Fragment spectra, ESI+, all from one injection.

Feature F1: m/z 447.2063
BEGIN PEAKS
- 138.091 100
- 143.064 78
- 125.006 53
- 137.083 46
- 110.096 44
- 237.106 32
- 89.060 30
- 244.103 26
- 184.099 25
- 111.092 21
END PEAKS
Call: By mass alone: 138.091 C8H12NO+, 111.092 C6H11N2+, 110.096 C7H12N+, 89.060 C4H9O2+. Often a marker: 89.060 (polyethylene glycol unit); isomers are possible. Formula: undetermined. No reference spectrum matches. Eluted at 211 s.

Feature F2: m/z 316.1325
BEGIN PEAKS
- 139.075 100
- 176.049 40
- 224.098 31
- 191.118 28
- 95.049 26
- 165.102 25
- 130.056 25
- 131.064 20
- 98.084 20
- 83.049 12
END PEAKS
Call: Formula candidates: C13H22N3O4S+ 0.60. Top candidate: [M+H]+ of C13H21N3O4S. If C13H22N3O4S+: main product ions: 191.118 C11H15N2O+, 176.049 C5H10N3O2S+, 165.102 C9H13N2O+, 139.075 C8H11O2+, 131.064 C5H11N2S+, 95.049 C6H7O+, 83.049 C5H7O+. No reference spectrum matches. Eluted at 205 s.

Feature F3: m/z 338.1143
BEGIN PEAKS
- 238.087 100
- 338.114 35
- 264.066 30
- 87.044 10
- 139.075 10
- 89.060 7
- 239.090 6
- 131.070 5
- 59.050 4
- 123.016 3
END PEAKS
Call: By mass alone: 131.070 C6H11O3+, 89.060 C4H9O2+, 87.044 C4H7O2+. Formula candidates: C16H21NO5P+ 0.19. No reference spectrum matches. Eluted at 205 s.

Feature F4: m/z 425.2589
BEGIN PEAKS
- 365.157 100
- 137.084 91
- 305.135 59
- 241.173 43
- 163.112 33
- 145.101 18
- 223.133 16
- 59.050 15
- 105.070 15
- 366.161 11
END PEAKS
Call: By mass alone: 163.112 C11H15O+, 145.101 C11H13+, 105.070 C8H9+, 59.050 C3H7O+. Formula: undetermined. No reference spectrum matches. Eluted at 256 s.

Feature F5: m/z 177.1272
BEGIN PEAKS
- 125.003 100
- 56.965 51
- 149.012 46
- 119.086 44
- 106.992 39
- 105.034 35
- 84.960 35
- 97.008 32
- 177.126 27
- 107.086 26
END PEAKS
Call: The ion is C12H17O+. Some main peaks are unassigned, so the spectrum may be mixed. Eluted at 231 s.

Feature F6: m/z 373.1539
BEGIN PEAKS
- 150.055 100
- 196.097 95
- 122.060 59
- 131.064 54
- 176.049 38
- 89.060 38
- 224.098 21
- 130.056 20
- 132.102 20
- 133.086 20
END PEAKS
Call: By mass alone: 132.102 C6H14NO2+, 122.060 C7H8NO+, 89.060 C4H9O2+. Often a marker: 89.060 (polyethylene glycol unit); isomers are possible. Formula candidates: C15H25N4O5S+ 0.30. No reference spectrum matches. Eluted at 231 s.

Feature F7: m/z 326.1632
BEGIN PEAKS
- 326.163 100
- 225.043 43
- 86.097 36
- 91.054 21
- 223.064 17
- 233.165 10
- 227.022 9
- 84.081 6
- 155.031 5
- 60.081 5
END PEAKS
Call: By mass alone: 91.054 C7H7+, 86.097 C5H12N+, 84.081 C5H10N+, 60.081 C3H10N+. Often a marker: 91.054 (benzyl or tropylium), 86.097 (leucine or isoleucine immonium); isomers are possible. Formula: undetermined. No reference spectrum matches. Eluted at 250 s.

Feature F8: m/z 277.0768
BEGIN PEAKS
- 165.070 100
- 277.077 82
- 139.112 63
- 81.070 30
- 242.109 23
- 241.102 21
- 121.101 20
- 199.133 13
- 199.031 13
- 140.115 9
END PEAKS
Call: Mass differences fit C6H6 to 199.031. Formula: undetermined. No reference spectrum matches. Eluted at 253 s.

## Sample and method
Species: Homo sapiens
Mass spectrometer: Q Exactive
Study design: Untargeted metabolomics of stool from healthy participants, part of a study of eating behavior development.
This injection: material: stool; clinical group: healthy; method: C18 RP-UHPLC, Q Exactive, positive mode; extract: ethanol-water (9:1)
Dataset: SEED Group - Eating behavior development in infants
